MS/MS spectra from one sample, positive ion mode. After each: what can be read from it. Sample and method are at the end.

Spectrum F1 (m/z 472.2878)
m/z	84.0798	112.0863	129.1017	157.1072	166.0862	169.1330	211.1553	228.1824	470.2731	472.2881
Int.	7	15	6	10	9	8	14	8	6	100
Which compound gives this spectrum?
Unassigned. Elutes at 0.7 min.

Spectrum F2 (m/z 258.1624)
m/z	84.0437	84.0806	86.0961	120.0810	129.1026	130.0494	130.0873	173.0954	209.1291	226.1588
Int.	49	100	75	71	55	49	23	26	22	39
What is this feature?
Ion formula probably C15H20N3O+. Another ion of the same compound would help confirm this. Estimated probability 0.56. Elutes at 1.1 min.
Annotated peaks: 84.0437 C4H6NO+ | 84.0806 C5H10N+ | 86.0961 C5H12N+ | 120.0810 C8H10N+ | 129.1026 C6H13N2O+

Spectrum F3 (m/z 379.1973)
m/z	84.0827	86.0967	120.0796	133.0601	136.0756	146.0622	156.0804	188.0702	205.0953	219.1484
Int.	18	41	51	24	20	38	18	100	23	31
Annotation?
By mass alone: 156.0804 C11H10N+, 86.0967 C5H12N+. Possible markers: 86.0967 (leucine or isoleucine immonium). Elutes at 1.6 min.

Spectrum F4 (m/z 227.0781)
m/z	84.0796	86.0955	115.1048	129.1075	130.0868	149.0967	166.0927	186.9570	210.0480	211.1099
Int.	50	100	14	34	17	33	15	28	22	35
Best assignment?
Ion formula probably C11H12N2NaO2+. Another ion of the same compound would help confirm this. Much of the strong signal is not assigned to this ion. Elutes at 1.6 min.

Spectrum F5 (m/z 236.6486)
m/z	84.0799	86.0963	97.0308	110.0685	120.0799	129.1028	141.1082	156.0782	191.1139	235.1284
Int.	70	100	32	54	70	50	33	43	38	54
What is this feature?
Unknown. Elutes at 2.0 min.

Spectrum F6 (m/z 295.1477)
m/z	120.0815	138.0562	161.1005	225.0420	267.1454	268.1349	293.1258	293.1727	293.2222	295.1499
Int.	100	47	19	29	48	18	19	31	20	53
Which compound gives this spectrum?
By mass alone: 138.0562 C7H8NO2+, 120.0815 C8H10N+. Possible markers: 120.0815 (phenylalanine immonium). Elutes at 3.0 min.

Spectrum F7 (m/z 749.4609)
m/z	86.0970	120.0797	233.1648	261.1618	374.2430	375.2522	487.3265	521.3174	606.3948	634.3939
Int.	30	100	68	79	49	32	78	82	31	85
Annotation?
By mass alone: 86.0970 C5H12N+. Possible markers: 86.0970 (leucine or isoleucine immonium). Elutes at 3.2 min.

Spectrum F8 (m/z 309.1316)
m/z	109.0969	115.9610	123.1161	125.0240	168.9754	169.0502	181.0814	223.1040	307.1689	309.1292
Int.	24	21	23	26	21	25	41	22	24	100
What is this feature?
By mass alone: 125.0240 C6H5O3+. Elutes at 4.8 min.

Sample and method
Organism or sample type: Eggerthella lenta
Mass spectrometer: maXis
Preparation in this study: Anaerobic culture 72 h at 37 C in ISP2 with 1% arginine; untargeted LC-MS on a maXis QTOF.
Study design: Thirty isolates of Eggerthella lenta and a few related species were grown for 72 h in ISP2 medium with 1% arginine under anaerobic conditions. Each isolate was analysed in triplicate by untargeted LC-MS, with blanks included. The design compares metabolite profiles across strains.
This injection: medium: ISP2 with 1% arginine; strain: 11C; setting: anaerobic, 37 C; method: maXis; time: 72 h
Dataset: UCSF E lenta cultures of 30 isolates
